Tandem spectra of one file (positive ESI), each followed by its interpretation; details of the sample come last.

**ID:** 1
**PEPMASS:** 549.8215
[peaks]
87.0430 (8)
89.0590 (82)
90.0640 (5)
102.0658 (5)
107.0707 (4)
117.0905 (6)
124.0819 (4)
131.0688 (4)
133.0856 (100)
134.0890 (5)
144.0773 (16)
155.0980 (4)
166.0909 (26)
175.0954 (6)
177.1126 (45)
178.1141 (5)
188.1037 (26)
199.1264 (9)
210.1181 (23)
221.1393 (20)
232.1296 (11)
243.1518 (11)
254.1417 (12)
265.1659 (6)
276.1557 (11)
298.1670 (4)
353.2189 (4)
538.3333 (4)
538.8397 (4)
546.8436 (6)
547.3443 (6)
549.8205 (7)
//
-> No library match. No confident formula. Small ions: 89.0590 C4H9O2+, 87.0430 C4H7O2+. Possible markers: 89.0590 (polyethylene glycol unit). Elutes at 220 s.

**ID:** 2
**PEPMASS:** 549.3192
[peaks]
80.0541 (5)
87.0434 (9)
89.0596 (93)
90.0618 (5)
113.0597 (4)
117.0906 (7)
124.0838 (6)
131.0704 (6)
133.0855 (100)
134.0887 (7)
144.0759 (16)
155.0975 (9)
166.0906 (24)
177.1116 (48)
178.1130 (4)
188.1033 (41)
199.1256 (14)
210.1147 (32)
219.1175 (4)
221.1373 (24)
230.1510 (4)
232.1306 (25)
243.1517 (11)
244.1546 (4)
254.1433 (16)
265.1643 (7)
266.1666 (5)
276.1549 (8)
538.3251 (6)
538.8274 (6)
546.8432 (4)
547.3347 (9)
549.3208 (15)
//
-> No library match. No confident formula. Small ions: 144.0759 C5H10N3O2+, 89.0596 C4H9O2+, 87.0434 C4H7O2+. Possible markers: 89.0596 (polyethylene glycol unit). Elutes at 221 s.

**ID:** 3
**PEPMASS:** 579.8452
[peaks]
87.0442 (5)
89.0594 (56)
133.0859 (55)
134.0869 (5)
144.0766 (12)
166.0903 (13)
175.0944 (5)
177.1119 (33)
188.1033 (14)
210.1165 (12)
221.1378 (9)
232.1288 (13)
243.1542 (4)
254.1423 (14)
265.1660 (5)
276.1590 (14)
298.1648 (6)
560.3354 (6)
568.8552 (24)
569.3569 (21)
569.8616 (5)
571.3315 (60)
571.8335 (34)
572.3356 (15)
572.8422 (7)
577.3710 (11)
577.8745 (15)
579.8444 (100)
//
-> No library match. No confident formula. Small ions: 89.0594 C4H9O2+, 87.0442 C4H7O2+. Possible markers: 89.0594 (polyethylene glycol unit). Elutes at 222 s.

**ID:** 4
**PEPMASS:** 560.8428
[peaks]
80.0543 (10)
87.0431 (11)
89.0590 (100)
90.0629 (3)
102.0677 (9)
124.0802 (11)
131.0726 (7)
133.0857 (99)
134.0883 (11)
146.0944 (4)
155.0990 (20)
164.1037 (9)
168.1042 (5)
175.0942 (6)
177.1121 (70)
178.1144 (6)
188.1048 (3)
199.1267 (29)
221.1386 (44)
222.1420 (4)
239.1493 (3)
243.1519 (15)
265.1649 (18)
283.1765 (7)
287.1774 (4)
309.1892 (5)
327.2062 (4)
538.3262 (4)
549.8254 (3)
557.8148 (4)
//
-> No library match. No confident formula. Small ions: 89.0590 C4H9O2+, 87.0431 C4H7O2+. Possible markers: 89.0590 (polyethylene glycol unit). Elutes at 223 s.

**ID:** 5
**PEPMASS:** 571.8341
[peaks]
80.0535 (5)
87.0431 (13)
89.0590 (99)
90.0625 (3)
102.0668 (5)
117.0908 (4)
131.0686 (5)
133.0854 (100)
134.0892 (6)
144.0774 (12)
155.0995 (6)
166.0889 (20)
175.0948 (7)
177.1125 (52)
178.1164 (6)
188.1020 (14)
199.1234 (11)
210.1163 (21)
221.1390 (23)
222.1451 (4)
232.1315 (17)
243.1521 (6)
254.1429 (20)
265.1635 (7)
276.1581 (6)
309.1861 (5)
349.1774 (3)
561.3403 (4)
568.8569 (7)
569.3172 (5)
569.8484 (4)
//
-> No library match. No confident formula. Small ions: 89.0590 C4H9O2+, 87.0431 C4H7O2+. Possible markers: 89.0590 (polyethylene glycol unit). Elutes at 223 s.

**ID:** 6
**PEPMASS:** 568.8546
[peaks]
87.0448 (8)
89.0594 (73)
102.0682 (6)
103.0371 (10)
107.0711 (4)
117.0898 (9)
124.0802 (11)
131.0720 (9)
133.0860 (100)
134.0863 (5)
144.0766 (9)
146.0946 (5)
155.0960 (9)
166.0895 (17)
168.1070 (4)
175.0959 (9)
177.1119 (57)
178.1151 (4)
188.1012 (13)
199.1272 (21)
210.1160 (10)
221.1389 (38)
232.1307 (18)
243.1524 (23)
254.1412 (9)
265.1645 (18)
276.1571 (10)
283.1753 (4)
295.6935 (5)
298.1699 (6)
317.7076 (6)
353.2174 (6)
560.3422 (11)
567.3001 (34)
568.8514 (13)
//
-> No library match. No confident formula. Small ions: 89.0594 C4H9O2+, 87.0448 C4H7O2+. Possible markers: 89.0594 (polyethylene glycol unit). Elutes at 223 s.

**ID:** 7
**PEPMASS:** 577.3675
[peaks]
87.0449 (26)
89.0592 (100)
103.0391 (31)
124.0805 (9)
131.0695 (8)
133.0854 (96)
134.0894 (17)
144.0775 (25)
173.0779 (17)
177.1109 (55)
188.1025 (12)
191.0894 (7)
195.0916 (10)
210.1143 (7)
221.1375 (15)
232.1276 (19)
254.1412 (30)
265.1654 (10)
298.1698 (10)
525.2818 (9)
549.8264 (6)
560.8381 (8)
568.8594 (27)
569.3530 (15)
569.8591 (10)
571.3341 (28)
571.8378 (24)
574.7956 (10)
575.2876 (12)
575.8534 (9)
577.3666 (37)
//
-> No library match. No confident formula. Small ions: 103.0391 C4H7O3+, 89.0592 C4H9O2+, 87.0449 C4H7O2+. Possible markers: 89.0592 (polyethylene glycol unit). Elutes at 224 s.

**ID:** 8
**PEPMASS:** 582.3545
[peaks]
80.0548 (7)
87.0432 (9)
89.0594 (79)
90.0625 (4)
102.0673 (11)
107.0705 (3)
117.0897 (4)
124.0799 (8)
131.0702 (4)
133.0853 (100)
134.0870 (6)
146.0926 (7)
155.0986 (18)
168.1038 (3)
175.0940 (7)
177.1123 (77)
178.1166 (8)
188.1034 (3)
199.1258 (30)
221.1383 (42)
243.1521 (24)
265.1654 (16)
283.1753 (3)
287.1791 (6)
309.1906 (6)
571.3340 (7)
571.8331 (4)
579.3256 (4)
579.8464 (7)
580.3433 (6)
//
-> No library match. No confident formula. Small ions: 89.0594 C4H9O2+, 87.0432 C4H7O2+. Possible markers: 89.0594 (polyethylene glycol unit). Elutes at 224 s.

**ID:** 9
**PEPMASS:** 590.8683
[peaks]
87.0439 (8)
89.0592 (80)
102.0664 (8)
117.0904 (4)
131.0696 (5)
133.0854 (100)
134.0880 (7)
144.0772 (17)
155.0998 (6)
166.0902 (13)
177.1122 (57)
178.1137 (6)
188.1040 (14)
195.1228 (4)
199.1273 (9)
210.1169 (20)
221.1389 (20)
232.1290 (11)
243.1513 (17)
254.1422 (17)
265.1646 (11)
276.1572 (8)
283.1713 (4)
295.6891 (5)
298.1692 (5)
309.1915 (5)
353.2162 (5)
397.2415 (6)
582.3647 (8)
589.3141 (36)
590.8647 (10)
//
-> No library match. No confident formula. Small ions: 89.0592 C4H9O2+, 87.0439 C4H7O2+. Possible markers: 89.0592 (polyethylene glycol unit). Elutes at 224 s.

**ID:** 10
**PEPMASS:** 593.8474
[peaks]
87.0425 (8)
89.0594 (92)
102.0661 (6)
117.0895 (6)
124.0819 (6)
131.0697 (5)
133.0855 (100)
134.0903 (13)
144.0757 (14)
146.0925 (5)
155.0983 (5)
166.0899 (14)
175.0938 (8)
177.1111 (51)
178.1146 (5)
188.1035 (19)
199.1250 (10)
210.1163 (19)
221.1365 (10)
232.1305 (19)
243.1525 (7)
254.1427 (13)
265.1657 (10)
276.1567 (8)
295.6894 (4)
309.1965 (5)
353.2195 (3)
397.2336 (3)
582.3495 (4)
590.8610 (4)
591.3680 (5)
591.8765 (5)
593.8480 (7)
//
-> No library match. No confident formula. Small ions: 144.0757 C5H10N3O2+, 89.0594 C4H9O2+. Possible markers: 89.0594 (polyethylene glycol unit). Elutes at 224 s.

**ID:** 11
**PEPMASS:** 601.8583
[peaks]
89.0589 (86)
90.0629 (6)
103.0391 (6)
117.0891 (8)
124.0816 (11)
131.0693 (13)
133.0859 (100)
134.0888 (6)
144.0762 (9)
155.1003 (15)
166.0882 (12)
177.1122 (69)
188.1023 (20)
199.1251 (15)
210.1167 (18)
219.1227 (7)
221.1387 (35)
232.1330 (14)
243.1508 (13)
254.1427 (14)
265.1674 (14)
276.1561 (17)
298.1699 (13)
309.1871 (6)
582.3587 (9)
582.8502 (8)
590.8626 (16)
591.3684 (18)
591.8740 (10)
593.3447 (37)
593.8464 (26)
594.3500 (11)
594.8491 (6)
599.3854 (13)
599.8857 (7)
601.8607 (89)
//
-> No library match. No confident formula. Small ions: 103.0391 C4H7O3+, 89.0589 C4H9O2+. Possible markers: 89.0589 (polyethylene glycol unit). Elutes at 225 s.

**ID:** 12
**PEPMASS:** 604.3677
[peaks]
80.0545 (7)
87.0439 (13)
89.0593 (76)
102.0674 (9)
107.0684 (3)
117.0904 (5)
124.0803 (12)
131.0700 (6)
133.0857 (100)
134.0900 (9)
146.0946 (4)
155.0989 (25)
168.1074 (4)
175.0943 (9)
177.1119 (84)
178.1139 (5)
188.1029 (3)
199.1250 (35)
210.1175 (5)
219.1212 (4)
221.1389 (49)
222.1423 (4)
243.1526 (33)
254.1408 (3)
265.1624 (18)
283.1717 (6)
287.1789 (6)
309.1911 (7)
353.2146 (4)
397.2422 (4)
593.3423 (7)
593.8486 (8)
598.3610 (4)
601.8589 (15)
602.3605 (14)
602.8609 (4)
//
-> Ion formula probably C30H54NO11+. This scan alone may not settle the call. Elutes at 226 s.

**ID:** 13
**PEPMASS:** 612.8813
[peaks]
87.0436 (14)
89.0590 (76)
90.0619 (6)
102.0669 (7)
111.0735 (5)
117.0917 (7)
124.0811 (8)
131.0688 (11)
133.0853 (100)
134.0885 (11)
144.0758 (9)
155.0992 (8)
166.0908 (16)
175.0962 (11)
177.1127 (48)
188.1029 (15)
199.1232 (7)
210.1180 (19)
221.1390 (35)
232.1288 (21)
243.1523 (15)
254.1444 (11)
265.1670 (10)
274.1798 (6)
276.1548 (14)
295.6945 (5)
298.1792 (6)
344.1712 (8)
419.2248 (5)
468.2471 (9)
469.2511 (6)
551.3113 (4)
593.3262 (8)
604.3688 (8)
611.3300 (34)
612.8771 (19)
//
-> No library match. No confident formula. Small ions: 144.0758 C5H10N3O2+, 89.0590 C4H9O2+, 87.0436 C4H7O2+. Possible markers: 89.0590 (polyethylene glycol unit). Elutes at 226 s.

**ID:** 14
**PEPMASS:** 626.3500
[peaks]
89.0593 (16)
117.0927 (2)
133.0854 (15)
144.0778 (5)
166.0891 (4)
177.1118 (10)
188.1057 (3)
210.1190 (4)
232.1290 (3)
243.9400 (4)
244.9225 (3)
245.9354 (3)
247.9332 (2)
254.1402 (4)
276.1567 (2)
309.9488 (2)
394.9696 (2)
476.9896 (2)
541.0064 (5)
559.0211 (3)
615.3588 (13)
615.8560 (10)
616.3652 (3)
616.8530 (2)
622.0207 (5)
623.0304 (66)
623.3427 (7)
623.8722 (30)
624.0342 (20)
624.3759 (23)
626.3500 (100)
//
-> Ion formula probably C30H53NNaO11+. This ion alone may not settle the call. Some main peaks are unassigned, so the spectrum may be mixed. Elutes at 226 s.

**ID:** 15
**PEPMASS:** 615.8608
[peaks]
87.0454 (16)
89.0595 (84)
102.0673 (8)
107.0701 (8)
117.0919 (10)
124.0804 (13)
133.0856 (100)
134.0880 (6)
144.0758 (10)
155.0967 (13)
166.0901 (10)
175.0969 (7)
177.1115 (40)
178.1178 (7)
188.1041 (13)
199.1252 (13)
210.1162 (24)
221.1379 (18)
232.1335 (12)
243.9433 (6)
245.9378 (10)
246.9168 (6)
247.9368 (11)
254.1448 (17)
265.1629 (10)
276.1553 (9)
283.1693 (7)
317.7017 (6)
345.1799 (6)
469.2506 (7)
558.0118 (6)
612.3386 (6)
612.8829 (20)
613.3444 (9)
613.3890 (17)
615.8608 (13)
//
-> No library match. No confident formula. Small ions: 144.0758 C5H10N3O2+, 107.0701 C4H11O3+, 89.0595 C4H9O2+. Possible markers: 89.0595 (polyethylene glycol unit). Elutes at 227 s.

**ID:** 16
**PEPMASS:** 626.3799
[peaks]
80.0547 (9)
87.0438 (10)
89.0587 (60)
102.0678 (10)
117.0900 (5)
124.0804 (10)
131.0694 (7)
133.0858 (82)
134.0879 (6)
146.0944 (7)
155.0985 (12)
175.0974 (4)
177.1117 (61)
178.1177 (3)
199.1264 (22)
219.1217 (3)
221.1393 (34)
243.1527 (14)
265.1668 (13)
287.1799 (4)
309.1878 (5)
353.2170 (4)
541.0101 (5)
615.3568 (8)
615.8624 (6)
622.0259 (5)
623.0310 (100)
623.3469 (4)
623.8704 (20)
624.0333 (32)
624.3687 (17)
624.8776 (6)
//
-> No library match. No confident formula. Small ions: 89.0587 C4H9O2+, 87.0438 C4H7O2+. Possible markers: 89.0587 (polyethylene glycol unit). Elutes at 228 s.

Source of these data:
Organism: Homo sapiens
MS platform: maXis
Preparation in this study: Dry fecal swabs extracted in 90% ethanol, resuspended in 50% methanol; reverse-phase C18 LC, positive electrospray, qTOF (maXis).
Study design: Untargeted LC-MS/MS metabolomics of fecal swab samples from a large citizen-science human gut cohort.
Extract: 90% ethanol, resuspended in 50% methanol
Clinical group: unhealthy (not otherwise specified)
Material: feces
Project: AmericanGut3K dataset
Repository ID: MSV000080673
